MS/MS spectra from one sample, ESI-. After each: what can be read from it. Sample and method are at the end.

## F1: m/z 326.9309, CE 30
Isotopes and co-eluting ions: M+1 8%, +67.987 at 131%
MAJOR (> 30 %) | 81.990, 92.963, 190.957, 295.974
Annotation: Reads as inorganic or metal-containing ion. Eluted at 66 s.

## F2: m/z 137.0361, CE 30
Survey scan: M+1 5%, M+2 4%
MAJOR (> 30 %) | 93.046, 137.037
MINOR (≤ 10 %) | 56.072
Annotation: Ion C6H5N2O2-, likely [M-H]- of C6H6N2O2; structure open. This scan alone may not settle the call. Eluted at 67 s.
Peaks:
  93.046 = C5H5N2-
  137.037 = precursor
Possible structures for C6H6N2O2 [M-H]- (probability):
  0.29 Urocanic acid, O=C(O)C=Cc1cnc[nH]1
  0.06 2-methanimidoyl-1H-pyrrole-3-carboxylic acid, N=Cc1[nH]ccc1C(=O)O
  0.05 6-aminonicotinic acid, Nc1ccc(C(=O)O)cn1
  0.60 something else

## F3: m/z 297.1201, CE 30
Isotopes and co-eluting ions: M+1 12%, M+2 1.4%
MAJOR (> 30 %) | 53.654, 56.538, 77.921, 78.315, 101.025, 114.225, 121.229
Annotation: Composition C11H21O9-; not identified further. This scan alone may not settle the call. Much of the strong signal is not assigned to this ion. Eluted at 67 s.

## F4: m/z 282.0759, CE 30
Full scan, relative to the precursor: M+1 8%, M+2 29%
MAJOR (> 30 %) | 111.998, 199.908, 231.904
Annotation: Tentative composition C10H17ClNO6-. This ion alone may not settle the call. Eluted at 70 s.

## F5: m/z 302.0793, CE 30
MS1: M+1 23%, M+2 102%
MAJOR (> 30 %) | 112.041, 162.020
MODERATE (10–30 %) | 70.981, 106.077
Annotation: Tentative composition C14H12N3O5-. This scan alone may not settle the call. Eluted at 70 s.
Peaks:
  112.041 = C5H6NO2-

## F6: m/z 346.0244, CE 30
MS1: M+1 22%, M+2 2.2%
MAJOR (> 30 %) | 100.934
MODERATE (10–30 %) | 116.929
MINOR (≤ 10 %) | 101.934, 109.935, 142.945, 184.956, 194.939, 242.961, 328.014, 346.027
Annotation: Reads as inorganic or metal-containing ion. Eluted at 71 s.

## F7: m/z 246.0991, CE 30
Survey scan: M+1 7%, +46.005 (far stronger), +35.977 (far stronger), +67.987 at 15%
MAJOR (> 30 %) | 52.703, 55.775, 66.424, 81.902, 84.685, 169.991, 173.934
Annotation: Composition C10H16NO6-; not identified further. This scan alone may not settle the call. Much of the strong signal is not assigned to this ion. Eluted at 73 s.

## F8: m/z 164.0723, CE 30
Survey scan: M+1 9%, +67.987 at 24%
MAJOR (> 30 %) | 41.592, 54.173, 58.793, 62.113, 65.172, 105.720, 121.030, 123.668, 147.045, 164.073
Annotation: [M-H]- of C9H11NO2: Phenylalanine, NC(Cc1ccccc1)C(=O)O. Much of the strong signal is not assigned to this ion. Eluted at 75 s.

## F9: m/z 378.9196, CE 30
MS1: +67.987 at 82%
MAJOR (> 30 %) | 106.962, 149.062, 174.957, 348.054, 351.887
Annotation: Reads as inorganic or metal-containing ion. Eluted at 76 s.

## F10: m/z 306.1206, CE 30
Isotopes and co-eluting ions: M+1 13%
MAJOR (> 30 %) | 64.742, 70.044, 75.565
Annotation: Tentative composition C12H20NO8-. This ion alone may not settle the call. Much of the strong signal is not assigned to this ion. Eluted at 78 s.

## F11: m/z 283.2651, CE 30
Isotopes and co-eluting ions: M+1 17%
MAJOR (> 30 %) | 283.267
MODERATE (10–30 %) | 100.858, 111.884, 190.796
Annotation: Composition C18H35O2-; not identified further. Eluted at 88 s.

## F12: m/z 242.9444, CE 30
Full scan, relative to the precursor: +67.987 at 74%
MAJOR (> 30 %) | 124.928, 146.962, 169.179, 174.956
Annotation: Reads as inorganic or metal-containing ion. Eluted at 91 s.

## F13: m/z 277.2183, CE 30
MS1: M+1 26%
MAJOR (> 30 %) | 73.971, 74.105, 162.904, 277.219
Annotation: Tentative composition C18H29O2-. Eluted at 100 s.

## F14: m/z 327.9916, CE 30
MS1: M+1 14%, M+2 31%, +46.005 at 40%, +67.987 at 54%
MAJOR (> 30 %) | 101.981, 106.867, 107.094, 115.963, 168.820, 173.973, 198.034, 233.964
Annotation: Reads as inorganic or metal-containing ion. Eluted at 104 s.

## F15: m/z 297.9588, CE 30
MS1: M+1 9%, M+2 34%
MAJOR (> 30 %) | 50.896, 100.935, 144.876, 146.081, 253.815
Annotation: Reads as inorganic or metal-containing ion. Eluted at 104 s.

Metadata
MS platform: Thermo Orbitrap Exploris 120
Run details: material: sterilized milk culture; treatment: thermophilic isolate inoculated, 55 C for 48 hours; method: negative ion mode; strain: isolate DR1; group: thermophile; chromatography: Reversed phase; ACQUITY UPLC HSS T3 (150 x 2.1mm,1.8um)
Study: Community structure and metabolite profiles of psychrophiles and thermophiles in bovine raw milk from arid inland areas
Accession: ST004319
